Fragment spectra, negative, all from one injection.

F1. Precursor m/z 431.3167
59.0138 = 17 [C2H3O2-], 61.9882 = 11, 71.0575 = 5, 85.0659 = 5 [C5H9O-], 152.9962 = 8, 263.2011 = 5 [C17H27O2-], 371.2955 = 6 [C25H39O2-], 431.3171 = 999 [C27H43O4- (precursor)].
Result: Ion formula probably C27H43O4-. Estimated probability 0.84. Collision energy 27.5.

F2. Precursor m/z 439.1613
149.0246 = 198 [C8H5O3-], 150.0325 = 508 [C8H6O3-•], 165.0196 = 275 [C8H5O4-], 165.0559 = 584 [C9H9O3-], 180.0431 = 284 [C9H8O4-•], 195.0665 = 999 [C10H11O4-], 243.0873 = 84 [C11H15O6-], 331.1190 = 83 [C18H19O6-], 391.1400 = 159 [C20H23O8-], 439.1649 = 86 [C21H27O10- (precursor)].
Result: [M-H]- of C21H28O10; best candidate, uncertain: COc1cc(C(O)C(CO)Oc2c(OC)cc(C(O)C(O)CO)cc2OC)ccc1O. Estimated probability 0.64. Collision energy 27.5.
Candidates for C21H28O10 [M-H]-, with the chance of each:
  COc1cc(C(O)C(CO)Oc2c(OC)cc(C(O)C(O)CO)cc2OC)ccc1O, p=0.64
  not listed, p=0.36

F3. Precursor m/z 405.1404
119.0504 = 202 [C8H7O-], 163.0403 = 119 [C9H7O3-], 165.0195 = 265 [C8H5O4-], 177.0193 = 109 [C9H5O4-], 179.0351 = 525 [C9H7O4-], 180.0429 = 313 [C9H8O4-•], 194.0586 = 195 [C10H10O4-•], 195.0663 = 999 [C10H11O4-], 225.0768 = 193 [C11H13O5-], 241.0023 = 111.
Result: Tentatively COc1cc(C(O)C(CO)OC2OC(CO)C(O)C(O)C2O)cc(OC)c1O or a related isomer (C17H26O11, [M-H]-). Estimated probability 0.51. Collision energy 27.5.
Candidates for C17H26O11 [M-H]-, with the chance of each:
  COc1cc(C(O)C(CO)OC2OC(CO)C(O)C(O)C2O)cc(OC)c1O, p=0.26
  COc1cc(C(O)C(O)CO)cc(OC)c1OC1OC(CO)C(O)C(O)C1O, p=0.06
  COc1cc(C(O)C(O)COC2OC(CO)C(O)C(O)C2O)cc(OC)c1O, p=0.04
  COc1cc(C(OC2OC(CO)C(O)C(O)C2O)C(O)CO)cc(OC)c1O, p=0.03
  not listed, p=0.61

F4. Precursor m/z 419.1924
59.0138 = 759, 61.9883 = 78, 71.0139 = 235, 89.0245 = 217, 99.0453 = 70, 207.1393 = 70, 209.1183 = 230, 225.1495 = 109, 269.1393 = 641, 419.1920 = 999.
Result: Reads as metal adduct ion. Estimated probability 0.53. Collision energy 27.5.

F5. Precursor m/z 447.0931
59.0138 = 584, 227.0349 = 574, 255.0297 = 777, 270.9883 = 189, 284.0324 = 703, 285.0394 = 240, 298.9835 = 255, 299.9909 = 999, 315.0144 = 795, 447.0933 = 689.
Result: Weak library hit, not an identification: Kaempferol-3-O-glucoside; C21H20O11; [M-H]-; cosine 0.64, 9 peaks. No formula scored well. Low-mass fragments fit 59.0138 C2H3O2-. Collision energy 27.5.

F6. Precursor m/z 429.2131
59.0138 = 999 [C2H3O2-], 71.0139 = 113 [C3H3O2-], 89.0245 = 153 [C3H5O3-], 101.0245 = 60 [C4H5O3-], 113.0246 = 50 [C5H5O3-], 119.0353 = 56 [C4H7O4-], 137.0975 = 20, 161.0457 = 21, 179.0561 = 40 [C6H11O6-].
Result: C21H33O9-; most likely C21H34O9 as [M-H]-. No structure assigned. Estimated probability 0.74. Collision energy 27.5.

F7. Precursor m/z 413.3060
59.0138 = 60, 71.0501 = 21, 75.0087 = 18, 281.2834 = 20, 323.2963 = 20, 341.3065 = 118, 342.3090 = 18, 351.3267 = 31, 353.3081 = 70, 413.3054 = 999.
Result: C27H41O3-; most likely C27H42O3 as [M-H]-. No structure assigned. Collision energy 27.5.

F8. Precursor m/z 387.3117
59.0138 = 999 [C2H3O2-], 61.9883 = 39.
Result: Ion formula probably C22H43O5-. Estimated probability 0.81. Collision energy 27.5.

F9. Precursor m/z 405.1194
59.0138 = 75 [C2H3O2-], 61.9884 = 47, 91.0191 = 409, 109.0297 = 270 [C6H5O2-], 135.0091 = 999, 137.0247 = 42 [C7H5O3-], 153.0196 = 893 [C7H5O4-], 243.0662 = 144 [C14H11O4-], 297.0616 = 183 [C13H13O8-], 405.1188 = 165 [C20H21O9- (precursor)].
Result: Tentatively O=C(OCc1ccccc1)c1ccc(OC2OC(CO)C(O)C(O)C2O)cc1O or a related isomer (C20H22O9, [M-H]-). Estimated probability 0.52. Collision energy 27.5.
Candidates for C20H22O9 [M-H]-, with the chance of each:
  O=C(OCc1ccccc1)c1c(O)cccc1OC1OC(CO)C(O)C(O)C1O, p=0.30
  O=C(OCc1ccccc1)c1ccc(OC2OC(CO)C(O)C(O)C2O)cc1O, p=0.03
  trichocarpin, O=C(OCc1ccccc1)c1cc(O)ccc1OC1OC(CO)C(O)C(O)C1O, p=0.03
  not listed, p=0.64

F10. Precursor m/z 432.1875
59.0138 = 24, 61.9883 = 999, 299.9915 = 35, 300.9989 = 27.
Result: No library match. Candidate ion formulas, none certain: C19H30NO10- 0.59. Collision energy 27.5.

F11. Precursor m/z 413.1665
59.0138 = 842 [C2H3O2-], 71.0139 = 293 [C3H3O2-], 73.0295 = 221 [C3H5O2-], 85.0296 = 204 [C4H5O2-], 101.0245 = 417 [C4H5O3-], 113.0246 = 160 [C5H5O3-], 131.0352 = 393 [C5H7O4-], 161.0458 = 122 [C6H9O5-], 221.1030 = 999 [C9H17O6-], 353.1453 = 779 [C14H25O10-].
Result: Tentatively CCCOC1OC(CO)C(O)C(O)C1OC1OCC(O)C(O)C1O or a related isomer (C14H26O10, [M+CH3COO]-). Estimated probability 0.58. Collision energy 27.5.
Candidates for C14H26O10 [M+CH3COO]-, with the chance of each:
  CCCOC1OC(CO)C(O)C(O)C1OC1OCC(O)C(O)C1O, p=0.35
  CC(C)OC1OC(COC2OCC(O)C(O)C2O)C(O)C(O)C1O, p=0.05
  CCCOC1OC(COC2OCC(O)C(O)C2O)C(O)C(O)C1O, p=0.05
  not listed, p=0.55

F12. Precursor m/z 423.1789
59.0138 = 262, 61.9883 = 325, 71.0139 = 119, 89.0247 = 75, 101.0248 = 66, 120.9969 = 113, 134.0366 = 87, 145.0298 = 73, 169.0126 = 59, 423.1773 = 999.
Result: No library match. No formula scored well. Low-mass fragments fit 101.0248 C4H5O3-, 89.0247 C3H5O3-, 71.0139 C3H3O2-, 59.0138 C2H3O2-. Collision energy 27.5.

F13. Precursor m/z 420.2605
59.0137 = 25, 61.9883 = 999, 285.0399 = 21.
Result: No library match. Candidate ion formulas, none certain: C20H38NO8- 0.65; C21H42NO3S2- 0.22. Collision energy 27.5.

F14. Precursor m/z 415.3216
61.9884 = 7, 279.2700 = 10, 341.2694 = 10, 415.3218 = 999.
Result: The ion is C27H43O3-. Collision energy 27.5.

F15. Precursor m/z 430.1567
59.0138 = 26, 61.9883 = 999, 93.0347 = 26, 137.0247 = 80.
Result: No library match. Candidate ion formulas, none certain: C15H28NO13- 0.75. Collision energy 27.5.

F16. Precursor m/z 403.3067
59.0138 = 999 [C2H3O2-], 61.9883 = 79, 343.2846 = 27.
Result: Ion formula probably C22H43O6-. Estimated probability 0.68. Collision energy 27.5.

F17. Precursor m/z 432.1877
59.0138 = 461 [C2H3O2-], 60.0171 = 42, 61.9883 = 999, 71.0139 = 53 [C3H3O2-], 89.0246 = 25, 101.0246 = 35, 161.0457 = 23, 299.9910 = 141, 300.9990 = 95, 372.2108 = 25.
Result: Ion formula probably C19H30NO10-. Estimated probability 0.78. Collision energy 27.5.

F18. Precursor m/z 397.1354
59.0138 = 941 [C2H3O2-], 61.9883 = 140, 71.0139 = 257 [C3H3O2-], 71.0502 = 999 [C4H7O-], 99.0453 = 251 [C5H7O2-], 101.0246 = 414 [C4H5O3-], 113.0247 = 253 [C5H5O3-], 115.0403 = 163 [C5H7O3-], 117.0559 = 161 [C5H9O3-], 175.0614 = 469 [C7H11O5-].
Result: Ion formula probably C15H25O12-. Estimated probability 0.76. Collision energy 27.5.

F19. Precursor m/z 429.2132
59.0138 = 999 [C2H3O2-], 71.0139 = 77 [C3H3O2-], 89.0246 = 97 [C3H5O3-], 101.0246 = 40 [C4H5O3-], 113.0247 = 31, 119.0352 = 34.
Result: C21H33O9-; most likely C21H34O9 as [M-H]-. No structure assigned. Estimated probability 0.74. Collision energy 27.5.

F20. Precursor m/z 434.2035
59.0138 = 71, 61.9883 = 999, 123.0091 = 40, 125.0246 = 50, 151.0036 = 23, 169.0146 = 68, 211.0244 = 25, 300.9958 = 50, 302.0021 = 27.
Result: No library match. Candidate ion formulas, none certain: C19H32NO10- 0.61. If C19H32NO10-: assigned ions: 169.0146 C7H5O5-, 125.0246 C6H5O3-, 59.0138 C2H3O2-. Collision energy 27.5.

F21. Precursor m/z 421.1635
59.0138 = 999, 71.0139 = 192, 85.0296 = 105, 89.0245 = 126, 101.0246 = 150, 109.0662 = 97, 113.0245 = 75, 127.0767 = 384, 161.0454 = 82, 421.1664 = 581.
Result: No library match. Candidate ion formulas, none certain: C18H30O9P- 0.49. Low-mass fragments fit 127.0767 C7H11O2-, 113.0245 C5H5O3-, 109.0662 C7H9O-, 101.0246 C4H5O3-, 89.0245 C3H5O3-, 85.0296 C4H5O2-, 71.0139 C3H3O2-, 59.0138 C2H3O2-. Collision energy 27.5.

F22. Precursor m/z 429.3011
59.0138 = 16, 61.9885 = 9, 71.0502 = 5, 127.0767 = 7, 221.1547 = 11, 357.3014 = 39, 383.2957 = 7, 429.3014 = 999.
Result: The ion is C27H41O4-. Collision energy 27.5.

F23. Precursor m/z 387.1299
59.0138 = 435 [C2H3O2-], 71.0139 = 235 [C3H3O2-], 89.0245 = 223 [C3H5O3-], 101.0246 = 185 [C4H5O3-], 113.0247 = 109 [C5H5O3-], 137.0246 = 306 [C7H5O3-], 177.0195 = 293 [C9H5O4-], 192.0429 = 468 [C10H8O4-•], 207.0663 = 999 [C11H11O4-], 387.1285 = 311 [C17H23O10- (precursor)].
Result: Tentatively COc1cc(C(=O)CCOC2OC(CO)C(O)C(O)C2O)cc(OC)c1O or a related isomer (C17H24O10, [M-H]-). Estimated probability 0.51. Collision energy 27.5.
Candidates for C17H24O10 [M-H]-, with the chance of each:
  COc1cc(C(=O)CCOC2OC(CO)C(O)C(O)C2O)cc(OC)c1O, p=0.20
  not listed, p=0.80

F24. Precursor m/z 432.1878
59.0138 = 58 [C2H3O2-], 61.9883 = 999, 71.0139 = 29, 89.0246 = 42 [C3H5O3-], 101.0245 = 22, 149.0458 = 23, 155.1081 = 24, 299.9912 = 77, 300.9988 = 53, 356.0844 = 20.
Result: Ion formula probably C19H30NO10-. Estimated probability 0.78. Collision energy 27.5.

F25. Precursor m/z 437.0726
137.0247 = 72 [C7H5O3-], 169.0143 = 57 [C7H5O5-], 190.0272 = 158 [C10H6O4-•], 218.0221 = 160 [C11H6O5-•], 229.0139 = 64, 257.0090 = 123, 274.0117 = 999, 275.0192 = 556 [C13H7O7-], 393.0828 = 53 [C18H17O10-], 437.0704 = 972 [C19H17O12- (precursor)].
Result: Tentatively O=c1c2cc(O)c(O)cc2oc2cc(O)c(OC3OC(CO)C(O)C(O)C3O)c(O)c12 or a related isomer (C19H18O12, [M-H]-). Estimated probability 0.51. Collision energy 27.5.

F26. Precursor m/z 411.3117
57.0345 = 13, 61.9884 = 14, 99.0453 = 346 [C5H7O2-], 100.0486 = 9, 125.0248 = 30 [C6H5O3-], 267.2690 = 47 [C18H35O-], 321.3165 = 16 [C22H41O-], 367.3220 = 210 [C23H43O3-], 368.3259 = 26, 411.3117 = 999 [C24H43O5- (precursor)].
Result: C24H43O5-; most likely C24H44O5 as [M-H]-. No structure assigned. Estimated probability 0.89. Collision energy 27.5.

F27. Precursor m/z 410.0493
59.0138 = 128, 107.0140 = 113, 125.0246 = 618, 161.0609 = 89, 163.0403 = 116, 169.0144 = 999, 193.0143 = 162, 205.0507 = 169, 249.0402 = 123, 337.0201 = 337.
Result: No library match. Candidate ion formulas, none certain: C13H17NO12P- 0.39. Low-mass fragments fit 125.0246 C6H5O3-, 59.0138 C2H3O2-. Collision energy 27.5.

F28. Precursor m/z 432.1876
59.0138 = 175 [C2H3O2-], 61.9883 = 999, 299.9914 = 95, 300.9989 = 67.
Result: Ion formula probably C19H30NO10-. Estimated probability 0.78. Collision energy 27.5.

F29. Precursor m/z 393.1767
59.0138 = 843 [C2H3O2-], 71.0139 = 590 [C3H3O2-], 73.0295 = 155 [C3H5O2-], 89.0246 = 999 [C3H5O3-], 99.0090 = 233 [C4H3O3-], 101.0246 = 374 [C4H5O3-], 113.0247 = 173 [C5H5O3-], 131.0353 = 152 [C5H7O4-], 149.0459 = 518 [C5H9O5-], 393.1766 = 278 [C17H29O10- (precursor)].
Result: C17H29O10-; most likely C17H30O10 as [M-H]-. No structure assigned. Estimated probability 0.96. Collision energy 27.5.
Candidates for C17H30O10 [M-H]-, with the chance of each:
  CCC=CCCOC1OC(COC2OCC(O)(CO)C2O)C(O)C(O)C1O, p=0.23
  not listed, p=0.77

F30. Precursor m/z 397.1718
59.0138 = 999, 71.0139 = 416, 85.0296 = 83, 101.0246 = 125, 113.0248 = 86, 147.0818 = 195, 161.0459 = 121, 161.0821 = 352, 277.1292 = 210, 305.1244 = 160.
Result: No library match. Candidate ion formulas, none certain: C16H29O11- 0.72. If C16H29O11-: assigned ions: 305.1244 C13H21O8-, 277.1292 C12H21O7-, 161.0821 C7H13O4-, 161.0459 C6H9O5-, 147.0818 C10H11O-, 113.0248 C5H5O3-, 101.0246 C4H5O3-, 85.0296 C4H5O2-, 71.0139 C3H3O2-, 59.0138 C2H3O2-. Collision energy 27.5.

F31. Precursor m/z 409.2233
59.0138 = 24 [C2H3O2-], 85.0296 = 66 [C4H5O2-], 101.0610 = 33 [C5H9O2-], 115.0402 = 66 [C5H7O3-], 145.0508 = 64 [C6H9O4-], 259.1701 = 282 [C17H23O2-], 275.2015 = 63 [C18H27O2-], 303.2335 = 29 [C20H31O2-], 347.2228 = 213 [C21H31O4-], 409.2232 = 999 [C22H33O7- (precursor)].
Result: C22H33O7-; most likely C22H34O7 as [M-H]-. No structure assigned. Estimated probability 0.89. Collision energy 27.5.

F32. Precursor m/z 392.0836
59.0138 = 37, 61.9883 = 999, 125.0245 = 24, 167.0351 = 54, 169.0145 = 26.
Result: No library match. Candidate ion formulas, none certain: C14H18NO12- 0.77. Collision energy 27.5.

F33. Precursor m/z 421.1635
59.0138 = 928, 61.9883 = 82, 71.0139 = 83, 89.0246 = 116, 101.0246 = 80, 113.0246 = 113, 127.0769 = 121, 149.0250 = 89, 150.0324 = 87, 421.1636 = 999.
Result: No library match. No formula scored well. Low-mass fragments fit 127.0769 C7H11O2-, 113.0246 C5H5O3-, 101.0246 C4H5O3-, 89.0246 C3H5O3-, 71.0139 C3H3O2-, 59.0138 C2H3O2-. Collision energy 27.5.

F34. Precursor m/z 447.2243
59.0138 = 993 [C2H3O2-], 61.9883 = 999, 71.0138 = 173 [C3H3O2-], 89.0245 = 278 [C3H5O3-], 101.0246 = 108 [C4H5O3-], 113.0246 = 94 [C5H5O3-], 119.0352 = 120 [C4H7O4-], 161.0458 = 62 [C6H9O5-], 179.0563 = 157 [C6H11O6-], 387.2013 = 65.
Result: The ion is C21H35O10-. Estimated probability 0.98. Collision energy 27.5.

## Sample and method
Species named by the depositors: Quercus aliena var. acutiserrata
Acquired on: Q Exactive
Data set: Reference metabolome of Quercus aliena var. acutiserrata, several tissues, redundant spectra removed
